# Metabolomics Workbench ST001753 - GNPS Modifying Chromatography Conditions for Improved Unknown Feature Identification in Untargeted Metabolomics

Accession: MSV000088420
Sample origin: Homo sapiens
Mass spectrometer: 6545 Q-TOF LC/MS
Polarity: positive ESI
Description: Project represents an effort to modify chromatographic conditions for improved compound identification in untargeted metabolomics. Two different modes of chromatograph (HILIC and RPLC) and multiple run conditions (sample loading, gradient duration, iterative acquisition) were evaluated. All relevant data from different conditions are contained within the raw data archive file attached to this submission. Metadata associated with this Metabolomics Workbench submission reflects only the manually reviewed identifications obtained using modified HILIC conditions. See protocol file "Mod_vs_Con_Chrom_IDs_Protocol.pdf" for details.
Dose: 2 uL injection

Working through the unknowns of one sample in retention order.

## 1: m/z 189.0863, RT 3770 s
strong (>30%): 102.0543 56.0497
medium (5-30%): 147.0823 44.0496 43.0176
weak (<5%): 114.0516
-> Main product ions: 102.0543 C4H8NO2+, 56.0497 C3H6N+, 44.0496 C2H6N+. C7H13N2O4+; most likely C7H12N2O4 as [M+H]+. No structure assigned. Likely class: Carboxylic acids and derivatives. (p = 0.80).
Candidates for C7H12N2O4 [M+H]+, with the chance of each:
2-[3-(carboxymethyl)imidazolidin-1-yl]acetic acid, O=C(O)CN1CCN(CC(=O)O)C1, p=0.14
other, p=0.86

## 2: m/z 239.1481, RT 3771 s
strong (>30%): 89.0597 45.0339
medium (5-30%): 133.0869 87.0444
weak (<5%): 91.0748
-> Main product ions: 91.0748 C4H11O2+, 89.0597 C4H9O2+, 87.0444 C4H7O2+, 45.0339 C2H5O+. Likely pentaethylene glycol, OCCOCCOCCOCCOCCO or a close isomer (C10H22O6, [M+H]+). Likely class: Organooxygen compounds. (p = 0.80).
Candidates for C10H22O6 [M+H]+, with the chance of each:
pentaethylene glycol, OCCOCCOCCOCCOCCO, p=0.33
other, p=0.67

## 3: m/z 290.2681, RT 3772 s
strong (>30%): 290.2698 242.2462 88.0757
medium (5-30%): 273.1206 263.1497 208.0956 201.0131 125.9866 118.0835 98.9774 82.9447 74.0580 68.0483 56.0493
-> Tentatively N,N-bis(2-hydroxyethyl)dodecan-1-amine oxide, CCCCCCCCCCCC[N+]([O-])(CCO)CCO or a related isomer (C16H35NO3, [M+H]+). Likely class: Organonitrogen compounds. A better scan would help confirm this. (p = 0.63).
Candidates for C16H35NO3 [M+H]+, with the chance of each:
N,N-bis(2-hydroxyethyl)dodecan-1-amine oxide, CCCCCCCCCCCC[N+]([O-])(CCO)CCO, p=0.63
other, p=0.37

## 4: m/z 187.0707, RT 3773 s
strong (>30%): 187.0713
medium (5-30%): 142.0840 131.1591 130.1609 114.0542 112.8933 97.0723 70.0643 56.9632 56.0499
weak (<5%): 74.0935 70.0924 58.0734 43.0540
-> Composition C7H11N2O4+; not identified further. A better scan would help confirm this.

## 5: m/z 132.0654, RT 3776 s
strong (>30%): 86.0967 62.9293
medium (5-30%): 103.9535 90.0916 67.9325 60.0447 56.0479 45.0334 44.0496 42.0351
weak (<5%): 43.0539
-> Composition C5H10NO3+; not identified further. A better scan would help confirm this. Much of the strong signal is not assigned to this ion.

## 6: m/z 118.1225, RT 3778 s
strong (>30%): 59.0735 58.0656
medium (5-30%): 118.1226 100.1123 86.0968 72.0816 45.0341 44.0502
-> Neutral losses: H2O to 100.1123, CH4O to 86.0968, C2H6O to 72.0816. Peaks explained: 58.0656 C3H8N+, 44.0502 C2H6N+. Likely N,N-Diethylethanolamine, CCN(CC)CCO (C6H15NO, [M+H]+). (p = 0.79).
Candidates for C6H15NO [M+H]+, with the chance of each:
N,N-Diethylethanolamine, CCN(CC)CCO, p=0.79
other, p=0.21

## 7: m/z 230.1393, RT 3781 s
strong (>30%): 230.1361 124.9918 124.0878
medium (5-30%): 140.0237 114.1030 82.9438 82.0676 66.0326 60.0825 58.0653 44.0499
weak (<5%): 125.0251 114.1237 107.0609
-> Fragments with one fitting formula: 58.0653 C3H8N+, 44.0499 C2H6N+.

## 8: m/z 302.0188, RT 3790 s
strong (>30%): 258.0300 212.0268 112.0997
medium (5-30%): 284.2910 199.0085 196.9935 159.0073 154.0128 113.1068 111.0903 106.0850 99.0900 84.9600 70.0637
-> Neutral losses: CO2 to 258.0300. Fragments with one fitting formula: 154.0128 C6H4NO4+.

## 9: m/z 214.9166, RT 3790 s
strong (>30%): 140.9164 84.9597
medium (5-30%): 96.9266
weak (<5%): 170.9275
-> Likely inorganic or metal-containing ion. (p = 0.80)

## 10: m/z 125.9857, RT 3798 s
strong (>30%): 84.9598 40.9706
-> Likely inorganic or metal-containing ion. (p = 0.80)

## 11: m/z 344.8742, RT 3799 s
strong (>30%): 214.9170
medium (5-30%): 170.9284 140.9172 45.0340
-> Likely inorganic or metal-containing ion. (p = 0.80)

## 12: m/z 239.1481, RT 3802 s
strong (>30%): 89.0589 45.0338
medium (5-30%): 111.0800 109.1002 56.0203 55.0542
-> Peaks explained: 89.0589 C4H9O2+, 45.0338 C2H5O+. Likely pentaethylene glycol, OCCOCCOCCOCCOCCO or a close isomer (C10H22O6, [M+H]+). Likely class: Organooxygen compounds. (p = 0.85).
Candidates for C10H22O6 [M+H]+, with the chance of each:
pentaethylene glycol, OCCOCCOCCOCCOCCO, p=0.40
other, p=0.60

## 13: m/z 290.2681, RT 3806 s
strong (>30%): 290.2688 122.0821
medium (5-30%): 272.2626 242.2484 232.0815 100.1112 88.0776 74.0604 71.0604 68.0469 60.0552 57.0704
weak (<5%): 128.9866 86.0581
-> Assigned ions: 242.2484 C15H32NO+, 100.1112 C6H14N+, 74.0604 C3H8NO+, 57.0704 C4H9+. C16H36NO3+; most likely C16H35NO3 as [M+H]+. No structure assigned.

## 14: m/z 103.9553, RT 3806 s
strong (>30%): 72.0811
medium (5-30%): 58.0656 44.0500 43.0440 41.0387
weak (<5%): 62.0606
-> Not annotated.

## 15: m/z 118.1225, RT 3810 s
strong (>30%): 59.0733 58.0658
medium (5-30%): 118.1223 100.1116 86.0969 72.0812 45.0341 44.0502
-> Neutral losses: CH4O to 86.0969, C2H6O to 72.0812. Fragment formulas: 100.1116 C6H14N+, 86.0969 C5H12N+, 72.0812 C4H10N+, 58.0658 C3H8N+, 45.0341 C2H5O+, 44.0502 C2H6N+. Likely N,N-Diethylethanolamine, CCN(CC)CCO (C6H15NO, [M+H]+). Likely class: Organonitrogen compounds. (p = 0.79).
Candidates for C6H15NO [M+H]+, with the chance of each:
N,N-Diethylethanolamine, CCN(CC)CCO, p=0.79
other, p=0.21
